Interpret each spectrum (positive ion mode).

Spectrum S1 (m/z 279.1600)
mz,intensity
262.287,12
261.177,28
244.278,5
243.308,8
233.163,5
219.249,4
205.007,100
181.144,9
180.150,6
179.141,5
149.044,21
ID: Ion formula C16H23O4+; adduct and structure open. A better scan would help confirm this. Some main peaks are unassigned, so the spectrum may be mixed. Observed at 446 s.

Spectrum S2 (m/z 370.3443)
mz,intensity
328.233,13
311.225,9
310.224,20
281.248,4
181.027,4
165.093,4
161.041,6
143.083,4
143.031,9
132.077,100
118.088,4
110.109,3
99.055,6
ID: By mass alone: 99.055 C4H7N2O+. Ranked ion formulas (unconfirmed): C21H44N3O2+ 0.13. Observed at 450 s.

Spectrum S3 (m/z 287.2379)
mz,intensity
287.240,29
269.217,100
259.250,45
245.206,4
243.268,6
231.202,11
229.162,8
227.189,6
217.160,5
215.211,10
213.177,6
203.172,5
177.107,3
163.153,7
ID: Best ion formula, uncertain: C20H31O+. Another ion of the same compound would help confirm this. Some main peaks are unassigned, so the spectrum may be mixed. Observed at 451 s.

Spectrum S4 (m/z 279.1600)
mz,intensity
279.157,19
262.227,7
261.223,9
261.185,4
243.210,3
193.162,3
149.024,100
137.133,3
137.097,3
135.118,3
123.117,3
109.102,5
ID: Ion C16H23O4+, likely [M+H]+ of C16H22O4; structure open. Confidence 0.95. Observed at 454 s.
Possible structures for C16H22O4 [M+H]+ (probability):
Dibutyl phthalate, CCCCOC(=O)c1ccccc1C(=O)OCCCC 30%
Diisobutyl phthalate, CC(C)COC(=O)c1ccccc1C(=O)OCC(C)C 7%
MEHP, CCCCC(CC)COC(=O)c1ccccc1C(=O)O 5%
other 58%
Fragment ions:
109.102: C8H13+
149.024: C8H5O3+
279.157: precursor

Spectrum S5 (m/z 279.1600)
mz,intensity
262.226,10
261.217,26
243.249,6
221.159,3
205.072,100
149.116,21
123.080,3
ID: Ion formula C16H23O4+; adduct and structure open. A better scan would help confirm this. Some main peaks are unassigned, so the spectrum may be mixed. Observed at 455 s.

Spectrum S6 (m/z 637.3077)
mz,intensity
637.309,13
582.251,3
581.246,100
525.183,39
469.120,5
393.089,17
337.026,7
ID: Neutral losses: C4H8 to 581.246. Ranked ion formulas (unconfirmed): C29H49O15+ 0.49. Observed at 462 s.

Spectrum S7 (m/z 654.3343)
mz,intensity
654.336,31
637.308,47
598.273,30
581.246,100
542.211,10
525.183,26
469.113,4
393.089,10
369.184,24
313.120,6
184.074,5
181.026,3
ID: Best ion formula, uncertain: C33H54NO8P2+. Confidence 0.58. Observed at 463 s.
Fragment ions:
184.074: C5H15NO4P+
313.120: C15H22O5P+
369.184: C19H30O5P+
393.089: C15H23O8P2+
525.183: C25H35O8P2+
542.211: C25H38NO8P2+
581.246: C29H43O8P2+
598.273: C29H46NO8P2+
637.308: C33H51O8P2+
654.336: precursor

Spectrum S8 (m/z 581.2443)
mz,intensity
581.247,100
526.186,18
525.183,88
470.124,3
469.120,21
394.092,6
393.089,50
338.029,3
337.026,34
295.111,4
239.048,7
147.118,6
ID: Neutral losses: C4H8 to 525.183. Ranked ion formulas (unconfirmed): C25H41O15+ 0.66. Top candidate: [M+H]+ of C25H40O15. Under C25H41O15+: peaks explained: 525.183 C21H33O15+, 469.120 C17H25O15+, 393.089 C11H21O15+, 337.026 C7H13O15+, 147.118 C11H15+. Observed at 465 s.

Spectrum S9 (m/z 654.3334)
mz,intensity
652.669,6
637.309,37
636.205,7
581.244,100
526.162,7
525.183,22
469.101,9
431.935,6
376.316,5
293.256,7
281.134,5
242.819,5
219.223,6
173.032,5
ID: Best ion formula, uncertain: C33H54NO8P2+. Confidence 0.58. Observed at 471 s.
Possible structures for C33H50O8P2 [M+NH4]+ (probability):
CC(C)(C)c1ccc(OP2(=O)OCC3(CO2)COP(=O)(Oc2ccc(C(C)(C)C)cc2C(C)(C)C)OC3)c(C(C)(C)C)c1 33%
other 67%
Fragment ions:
281.134: C22H17+
525.183: C25H35O8P2+
581.244: C29H43O8P2+
637.309: C33H51O8P2+

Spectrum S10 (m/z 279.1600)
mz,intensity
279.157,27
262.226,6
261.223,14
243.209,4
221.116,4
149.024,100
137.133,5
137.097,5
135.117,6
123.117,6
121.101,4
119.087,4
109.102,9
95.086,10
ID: Ion C16H23O4+, likely [M+H]+ of C16H22O4; structure open. Class: Benzene and substituted derivatives. Confidence 0.93. Observed at 478 s.
Possible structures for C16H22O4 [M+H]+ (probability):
Dibutyl phthalate, CCCCOC(=O)c1ccccc1C(=O)OCCCC 30%
Diisobutyl phthalate, CC(C)COC(=O)c1ccccc1C(=O)OCC(C)C 7%
MEHP, CCCCC(CC)COC(=O)c1ccccc1C(=O)O 5%
other 58%
Fragment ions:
95.086: C7H11+
109.102: C8H13+
123.117: C9H15+
135.117: C10H15+
137.097: C9H13O+
137.133: C10H17+
149.024: C8H5O3+
221.116: C13H17O3+
279.157: precursor

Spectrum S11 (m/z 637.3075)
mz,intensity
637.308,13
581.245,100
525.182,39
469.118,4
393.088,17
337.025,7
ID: Best ion formula, uncertain: C33H51O8P2+. Another ion of the same compound would help confirm this. Confidence 0.58. Observed at 480 s.
Fragment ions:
393.088: C15H23O8P2+
469.118: C21H27O8P2+
525.182: C25H35O8P2+
581.245: C29H43O8P2+
637.308: precursor

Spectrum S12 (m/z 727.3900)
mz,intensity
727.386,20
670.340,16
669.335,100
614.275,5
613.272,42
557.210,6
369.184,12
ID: No confident match or formula. Observed at 480 s.

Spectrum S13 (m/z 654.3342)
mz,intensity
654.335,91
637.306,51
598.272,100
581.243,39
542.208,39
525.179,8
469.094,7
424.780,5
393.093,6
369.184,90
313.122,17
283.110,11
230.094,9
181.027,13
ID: Best ion formula, uncertain: C33H54NO8P2+. A better scan would help confirm this. Confidence 0.61. Observed at 481 s.
Fragment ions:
181.027: C5H10O5P+
230.094: C10H17NO3P+
369.184: C19H30O5P+
525.179: C25H35O8P2+
542.208: C25H38NO8P2+
581.243: C29H43O8P2+
598.272: C29H46NO8P2+
637.306: C33H51O8P2+
654.335: precursor

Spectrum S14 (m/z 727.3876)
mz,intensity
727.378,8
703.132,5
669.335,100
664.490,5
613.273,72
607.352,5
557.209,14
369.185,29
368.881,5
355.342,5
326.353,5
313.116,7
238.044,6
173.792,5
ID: No confident match or formula. Observed at 491 s.

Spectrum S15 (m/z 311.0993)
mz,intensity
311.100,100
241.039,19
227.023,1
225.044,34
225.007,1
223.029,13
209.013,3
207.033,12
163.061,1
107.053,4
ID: Likely siloxane background ion. Confidence 0.95. Observed at 491 s.

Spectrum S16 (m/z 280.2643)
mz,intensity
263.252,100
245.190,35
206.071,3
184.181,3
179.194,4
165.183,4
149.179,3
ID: Ion formula C18H34NO+; adduct and structure open. A better scan would help confirm this. Some main peaks are unassigned, so the spectrum may be mixed. Observed at 498 s.

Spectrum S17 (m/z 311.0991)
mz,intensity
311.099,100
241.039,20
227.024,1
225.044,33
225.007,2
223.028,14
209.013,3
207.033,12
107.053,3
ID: Likely siloxane background ion. Confidence 0.95. Observed at 499 s.

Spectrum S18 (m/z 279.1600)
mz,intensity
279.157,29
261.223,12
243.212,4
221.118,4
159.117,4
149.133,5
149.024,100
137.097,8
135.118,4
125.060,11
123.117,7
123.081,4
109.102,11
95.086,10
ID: Ion C16H23O4+, likely [M+H]+ of C16H22O4; structure open. Confidence 1.00. Observed at 501 s.
Possible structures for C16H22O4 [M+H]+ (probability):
Dibutyl phthalate, CCCCOC(=O)c1ccccc1C(=O)OCCCC 16%
Octyl hydrogen phthalate, CCCCCCCCOC(=O)c1ccccc1C(=O)O 8%
Diisobutyl phthalate, CC(C)COC(=O)c1ccccc1C(=O)OCC(C)C 3%
other 73%
Fragment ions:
95.086: C7H11+
109.102: C8H13+
123.117: C9H15+
125.060: C7H9O2+
135.118: C10H15+
137.097: C9H13O+
149.024: C8H5O3+
149.133: C11H17+
279.157: precursor

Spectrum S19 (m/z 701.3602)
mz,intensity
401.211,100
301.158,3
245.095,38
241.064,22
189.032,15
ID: Best ion formula, uncertain: C35H59O10P2+. Confidence 0.75. Observed at 512 s.
Fragment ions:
189.032: C7H10O4P+
401.211: C20H34O6P+

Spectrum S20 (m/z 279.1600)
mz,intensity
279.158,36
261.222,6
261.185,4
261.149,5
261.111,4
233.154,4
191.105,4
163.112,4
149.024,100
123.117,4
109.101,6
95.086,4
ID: Ion C16H23O4+, likely [M+H]+ of C16H22O4; structure open. Class: Benzene and substituted derivatives. Confidence 0.96. Observed at 516 s.
Possible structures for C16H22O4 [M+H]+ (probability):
Dibutyl phthalate, CCCCOC(=O)c1ccccc1C(=O)OCCCC 30%
Diisobutyl phthalate, CC(C)COC(=O)c1ccccc1C(=O)OCC(C)C 7%
MEHP, CCCCC(CC)COC(=O)c1ccccc1C(=O)O 5%
other 58%
Fragment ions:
109.101: C8H13+
123.117: C9H15+
149.024: C8H5O3+
233.154: C15H21O2+
261.149: C16H21O3+
279.158: precursor

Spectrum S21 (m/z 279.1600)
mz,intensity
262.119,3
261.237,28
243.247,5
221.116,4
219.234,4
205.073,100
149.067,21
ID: Ion formula C16H23O4+; adduct and structure open. A better scan would help confirm this. Some main peaks are unassigned, so the spectrum may be mixed. Observed at 516 s.

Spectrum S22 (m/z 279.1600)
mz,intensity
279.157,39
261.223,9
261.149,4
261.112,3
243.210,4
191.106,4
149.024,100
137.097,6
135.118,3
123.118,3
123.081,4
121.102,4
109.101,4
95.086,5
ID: Ion C16H23O4+, likely [M+H]+ of C16H22O4; structure open. Class: Benzene and substituted derivatives. Confidence 0.95. Observed at 534 s.
Possible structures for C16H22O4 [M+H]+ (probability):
Dibutyl phthalate, CCCCOC(=O)c1ccccc1C(=O)OCCCC 30%
Diisobutyl phthalate, CC(C)COC(=O)c1ccccc1C(=O)OCC(C)C 7%
MEHP, CCCCC(CC)COC(=O)c1ccccc1C(=O)O 5%
other 58%
Fragment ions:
95.086: C7H11+
109.101: C8H13+
121.102: C9H13+
137.097: C9H13O+
149.024: C8H5O3+
279.157: precursor

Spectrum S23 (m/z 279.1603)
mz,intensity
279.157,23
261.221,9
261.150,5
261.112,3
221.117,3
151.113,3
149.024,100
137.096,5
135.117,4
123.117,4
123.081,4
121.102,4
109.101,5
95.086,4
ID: Ion C16H23O4+, likely [M+H]+ of C16H22O4; structure open. Class: Benzene and substituted derivatives. Confidence 0.95. Observed at 542 s.
Possible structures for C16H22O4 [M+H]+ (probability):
Dibutyl phthalate, CCCCOC(=O)c1ccccc1C(=O)OCCCC 30%
Diisobutyl phthalate, CC(C)COC(=O)c1ccccc1C(=O)OCC(C)C 7%
MEHP, CCCCC(CC)COC(=O)c1ccccc1C(=O)O 5%
other 58%
Fragment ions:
95.086: C7H11+
109.101: C8H13+
121.102: C9H13+
123.081: C8H11O+
137.096: C9H13O+
149.024: C8H5O3+
261.150: C16H21O3+
279.157: precursor

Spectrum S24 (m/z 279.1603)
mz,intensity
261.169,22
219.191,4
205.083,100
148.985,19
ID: Ion formula C16H23O4+; adduct and structure open. A better scan would help confirm this. Some main peaks are unassigned, so the spectrum may be mixed. Observed at 542 s.

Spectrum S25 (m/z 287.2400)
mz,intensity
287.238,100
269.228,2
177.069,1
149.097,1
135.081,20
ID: Best ion formula, uncertain: C20H31O+. Confidence 0.79. Observed at 543 s.
Fragment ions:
135.081: C9H11O+
149.097: C10H13O+
269.228: C20H29+
287.238: precursor

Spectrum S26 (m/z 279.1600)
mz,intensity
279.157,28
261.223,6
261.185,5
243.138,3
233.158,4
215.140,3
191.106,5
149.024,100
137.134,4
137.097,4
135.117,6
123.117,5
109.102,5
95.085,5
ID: Ion C16H23O4+, likely [M+H]+ of C16H22O4; structure open. Class: Benzene and substituted derivatives. Confidence 0.95. Observed at 552 s.
Possible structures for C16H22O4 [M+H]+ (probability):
Dibutyl phthalate, CCCCOC(=O)c1ccccc1C(=O)OCCCC 30%
Diisobutyl phthalate, CC(C)COC(=O)c1ccccc1C(=O)OCC(C)C 7%
MEHP, CCCCC(CC)COC(=O)c1ccccc1C(=O)O 5%
other 58%
Fragment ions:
95.085: C7H11+
109.102: C8H13+
123.117: C9H15+
135.117: C10H15+
137.097: C9H13O+
149.024: C8H5O3+
191.106: C12H15O2+
279.157: precursor

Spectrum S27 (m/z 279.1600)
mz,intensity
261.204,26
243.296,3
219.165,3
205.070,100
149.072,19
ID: Ion formula C16H23O4+; adduct and structure open. A better scan would help confirm this. Some main peaks are unassigned, so the spectrum may be mixed. Observed at 553 s.

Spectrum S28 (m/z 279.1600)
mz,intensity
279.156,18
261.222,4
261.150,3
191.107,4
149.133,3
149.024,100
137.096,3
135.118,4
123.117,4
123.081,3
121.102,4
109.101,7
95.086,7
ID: Ion C16H23O4+, likely [M+H]+ of C16H22O4; structure open. Class: Benzene and substituted derivatives. Confidence 0.95. Observed at 560 s.
Possible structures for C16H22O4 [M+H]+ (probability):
Dibutyl phthalate, CCCCOC(=O)c1ccccc1C(=O)OCCCC 30%
Diisobutyl phthalate, CC(C)COC(=O)c1ccccc1C(=O)OCC(C)C 7%
MEHP, CCCCC(CC)COC(=O)c1ccccc1C(=O)O 5%
other 58%
Fragment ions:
95.086: C7H11+
109.101: C8H13+
149.024: C8H5O3+
279.156: precursor

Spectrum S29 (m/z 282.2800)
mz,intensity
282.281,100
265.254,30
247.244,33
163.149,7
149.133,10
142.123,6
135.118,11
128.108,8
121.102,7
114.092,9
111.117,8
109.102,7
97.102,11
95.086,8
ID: Tentatively the lipid FA 18:1 amide (C18H35NO, [M+H]+). Confidence 0.54. Observed at 560 s.
Fragment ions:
95.086: C7H11+
97.102: C7H13+
109.102: C8H13+
111.117: C8H15+
114.092: C6H12NO+
121.102: C9H13+
128.108: C7H14NO+
135.118: C10H15+
142.123: C8H16NO+
149.133: C11H17+
247.244: C18H31+
265.254: C18H33O+
282.281: precursor

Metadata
Acquired on: LTQ Velos ETD
Study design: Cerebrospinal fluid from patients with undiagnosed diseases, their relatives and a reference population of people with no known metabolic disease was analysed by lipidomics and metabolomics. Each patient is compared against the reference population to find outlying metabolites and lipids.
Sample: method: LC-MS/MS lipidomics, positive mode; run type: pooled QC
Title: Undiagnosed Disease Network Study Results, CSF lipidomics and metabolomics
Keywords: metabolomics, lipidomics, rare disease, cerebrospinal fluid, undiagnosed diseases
